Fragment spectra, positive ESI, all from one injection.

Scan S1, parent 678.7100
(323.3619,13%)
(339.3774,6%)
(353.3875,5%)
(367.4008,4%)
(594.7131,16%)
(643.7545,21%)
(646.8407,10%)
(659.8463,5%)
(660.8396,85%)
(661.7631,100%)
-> Reads as inorganic or metal-containing ion. Confidence 0.65. RT = 69.3 min

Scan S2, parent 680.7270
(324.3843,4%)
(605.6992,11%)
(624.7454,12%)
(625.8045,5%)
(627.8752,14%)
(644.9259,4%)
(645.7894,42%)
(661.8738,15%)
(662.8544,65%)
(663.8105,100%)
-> Reads as inorganic or metal-containing ion. Confidence 0.65. RT = 69.4 min

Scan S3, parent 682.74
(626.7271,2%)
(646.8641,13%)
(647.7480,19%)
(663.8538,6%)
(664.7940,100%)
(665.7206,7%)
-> Reads as inorganic or metal-containing ion. Confidence 0.80. RT = 69.4 min

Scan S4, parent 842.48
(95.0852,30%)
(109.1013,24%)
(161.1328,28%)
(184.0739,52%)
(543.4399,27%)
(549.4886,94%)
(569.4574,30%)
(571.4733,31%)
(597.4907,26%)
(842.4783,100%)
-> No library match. No formula scored well. By mass alone: 161.1328 C12H17+, 109.1013 C8H13+, 95.0852 C7H11+. RT = 69.5 min

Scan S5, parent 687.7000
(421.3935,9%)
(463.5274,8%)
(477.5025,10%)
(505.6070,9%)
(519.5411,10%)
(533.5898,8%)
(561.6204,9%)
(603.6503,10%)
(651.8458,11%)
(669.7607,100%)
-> Reads as inorganic or metal-containing ion. Confidence 0.65. RT = 69.7 min

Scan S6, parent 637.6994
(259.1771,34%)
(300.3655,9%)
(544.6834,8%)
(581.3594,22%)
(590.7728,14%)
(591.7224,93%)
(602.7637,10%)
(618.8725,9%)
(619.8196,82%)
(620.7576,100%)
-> Reads as inorganic or metal-containing ion. Confidence 0.65. RT = 69.7 min

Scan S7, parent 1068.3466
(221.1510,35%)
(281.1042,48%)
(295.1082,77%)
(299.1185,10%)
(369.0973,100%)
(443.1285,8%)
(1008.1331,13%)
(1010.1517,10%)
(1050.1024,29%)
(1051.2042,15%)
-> Reads as siloxane background ion. A better scan would help confirm this. Confidence 0.93. RT = 69.8 min

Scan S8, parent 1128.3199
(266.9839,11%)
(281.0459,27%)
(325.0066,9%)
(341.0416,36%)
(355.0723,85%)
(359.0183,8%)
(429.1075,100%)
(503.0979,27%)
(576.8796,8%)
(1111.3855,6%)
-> Reads as siloxane background ion. A better scan would help confirm this. Confidence 0.93. RT = 69.9 min

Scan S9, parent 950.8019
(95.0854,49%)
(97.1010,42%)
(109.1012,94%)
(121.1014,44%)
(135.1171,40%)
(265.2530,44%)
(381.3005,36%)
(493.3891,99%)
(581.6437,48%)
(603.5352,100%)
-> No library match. No formula scored well. By mass alone: 135.1171 C10H15+, 121.1014 C9H13+, 109.1012 C8H13+, 97.1010 C7H13+, 95.0854 C7H11+. RT = 70.4 min

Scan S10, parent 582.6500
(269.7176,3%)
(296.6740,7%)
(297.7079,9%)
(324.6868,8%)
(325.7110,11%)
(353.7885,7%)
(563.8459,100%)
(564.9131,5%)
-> Reads as inorganic or metal-containing ion. Confidence 0.65. RT = 70.4 min

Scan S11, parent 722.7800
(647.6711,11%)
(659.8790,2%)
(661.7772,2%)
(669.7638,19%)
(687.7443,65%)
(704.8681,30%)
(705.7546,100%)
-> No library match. No formula scored well. RT = 70.6 min

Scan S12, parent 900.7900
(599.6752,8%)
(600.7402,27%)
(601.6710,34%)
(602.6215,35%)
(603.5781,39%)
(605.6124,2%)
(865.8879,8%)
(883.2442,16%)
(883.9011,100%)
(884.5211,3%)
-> Best ion formula, uncertain: C57H104NO6+. What was isolated is the M+2 isotope of that ion. RT = 70.8 min

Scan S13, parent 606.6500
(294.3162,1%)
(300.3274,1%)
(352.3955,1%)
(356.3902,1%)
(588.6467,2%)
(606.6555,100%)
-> Reads as inorganic or metal-containing ion. A better scan would help confirm this. Confidence 0.60. RT = 70.8 min

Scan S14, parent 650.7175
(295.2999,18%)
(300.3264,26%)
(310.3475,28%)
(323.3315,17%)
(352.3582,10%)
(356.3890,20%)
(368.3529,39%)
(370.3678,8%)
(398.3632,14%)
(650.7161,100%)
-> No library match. No formula scored well. RT = 71.0 min

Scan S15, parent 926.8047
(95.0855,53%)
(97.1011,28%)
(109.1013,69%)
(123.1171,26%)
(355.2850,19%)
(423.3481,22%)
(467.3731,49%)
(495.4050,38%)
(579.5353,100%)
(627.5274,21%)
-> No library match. No formula scored well. By mass alone: 123.1171 C9H15+, 109.1013 C8H13+, 97.1011 C7H13+, 95.0855 C7H11+. RT = 71.1 min

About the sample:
Sample origin: Homo sapiens
Instrument: LTQ Orbitrap Velos
Material: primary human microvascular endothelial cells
Extract: MPLEx chloroform phase (lipids)
Treatment: mock infection
Method: lipidomics, positive mode, HSS T3 column, LTQ Orbitrap Velos
Time: 36 h
Title: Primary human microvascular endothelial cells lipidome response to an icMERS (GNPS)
